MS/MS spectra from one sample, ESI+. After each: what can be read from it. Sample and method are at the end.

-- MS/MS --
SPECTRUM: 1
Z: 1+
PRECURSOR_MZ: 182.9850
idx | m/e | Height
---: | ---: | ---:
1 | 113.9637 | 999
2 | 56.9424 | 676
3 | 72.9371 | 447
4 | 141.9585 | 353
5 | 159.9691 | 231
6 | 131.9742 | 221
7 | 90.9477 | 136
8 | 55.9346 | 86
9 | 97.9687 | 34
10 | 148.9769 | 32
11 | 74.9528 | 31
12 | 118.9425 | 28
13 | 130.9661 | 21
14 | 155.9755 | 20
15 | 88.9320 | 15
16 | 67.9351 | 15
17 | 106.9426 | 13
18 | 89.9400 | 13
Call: Reads as inorganic or metal-containing ion. It comes off at 61 s. CE 57.

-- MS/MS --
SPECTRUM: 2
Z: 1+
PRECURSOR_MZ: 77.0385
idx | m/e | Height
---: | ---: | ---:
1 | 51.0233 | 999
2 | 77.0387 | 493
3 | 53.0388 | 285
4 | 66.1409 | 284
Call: The ion is C6H5+. May be an in-source fragment. It comes off at 63 s. CE 57.
Peak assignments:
  51.0233 = C4H3+ (C2H2 lost)
  77.0387 = precursor

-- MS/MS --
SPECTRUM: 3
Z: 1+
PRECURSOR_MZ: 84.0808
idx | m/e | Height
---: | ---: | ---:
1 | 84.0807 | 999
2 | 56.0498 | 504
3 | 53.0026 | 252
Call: Best ion formula, uncertain: C5H10N+. It comes off at 62 s. CE 57.
Peak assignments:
  56.0498 = C3H6N+ (C2H4 lost)
  84.0807 = precursor

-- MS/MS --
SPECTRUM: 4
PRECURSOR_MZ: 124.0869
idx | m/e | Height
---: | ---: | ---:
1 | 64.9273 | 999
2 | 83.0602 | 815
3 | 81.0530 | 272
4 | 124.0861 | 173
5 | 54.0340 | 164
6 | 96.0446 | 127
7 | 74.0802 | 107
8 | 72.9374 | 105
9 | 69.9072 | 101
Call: Best ion formula, uncertain: C6H10N3+. The spectrum may be mixed. It comes off at 62 s. CE 57.

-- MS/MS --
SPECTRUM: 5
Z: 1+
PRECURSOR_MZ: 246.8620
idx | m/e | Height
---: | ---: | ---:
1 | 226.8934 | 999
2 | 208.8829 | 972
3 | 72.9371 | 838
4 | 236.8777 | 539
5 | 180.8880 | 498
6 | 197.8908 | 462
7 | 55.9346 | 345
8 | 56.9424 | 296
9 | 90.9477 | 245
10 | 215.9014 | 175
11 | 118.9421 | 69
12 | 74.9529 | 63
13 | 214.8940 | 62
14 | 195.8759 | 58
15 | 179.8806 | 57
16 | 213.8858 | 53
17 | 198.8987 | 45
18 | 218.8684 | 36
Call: Reads as inorganic or metal-containing ion. It comes off at 61 s. CE 57.

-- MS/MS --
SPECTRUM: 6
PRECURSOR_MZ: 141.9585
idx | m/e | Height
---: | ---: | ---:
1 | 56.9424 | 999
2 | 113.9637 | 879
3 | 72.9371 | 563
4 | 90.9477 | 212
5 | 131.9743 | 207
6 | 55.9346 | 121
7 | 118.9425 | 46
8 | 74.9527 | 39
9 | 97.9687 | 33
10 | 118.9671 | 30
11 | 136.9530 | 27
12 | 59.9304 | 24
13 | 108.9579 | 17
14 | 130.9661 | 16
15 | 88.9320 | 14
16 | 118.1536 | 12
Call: Reads as inorganic or metal-containing ion. It comes off at 61 s. CE 57.

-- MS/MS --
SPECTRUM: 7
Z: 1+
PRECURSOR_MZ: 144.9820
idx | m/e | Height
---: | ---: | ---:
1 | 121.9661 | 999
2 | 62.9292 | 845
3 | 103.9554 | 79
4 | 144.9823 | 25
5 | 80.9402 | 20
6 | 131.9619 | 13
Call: Reads as inorganic or metal-containing ion. It comes off at 61 s. CE 57.

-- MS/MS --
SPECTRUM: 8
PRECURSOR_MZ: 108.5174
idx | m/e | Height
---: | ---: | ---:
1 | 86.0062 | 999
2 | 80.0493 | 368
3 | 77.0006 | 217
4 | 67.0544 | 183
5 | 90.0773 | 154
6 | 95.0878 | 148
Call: Unknown. It comes off at 63 s. CE 57.

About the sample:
Instrument: Thermo Q Exactive HF hybrid Orbitrap
Study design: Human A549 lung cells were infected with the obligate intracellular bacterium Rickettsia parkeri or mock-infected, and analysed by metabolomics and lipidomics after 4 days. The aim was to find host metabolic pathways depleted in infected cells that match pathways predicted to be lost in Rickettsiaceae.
Run type: blank
Dataset: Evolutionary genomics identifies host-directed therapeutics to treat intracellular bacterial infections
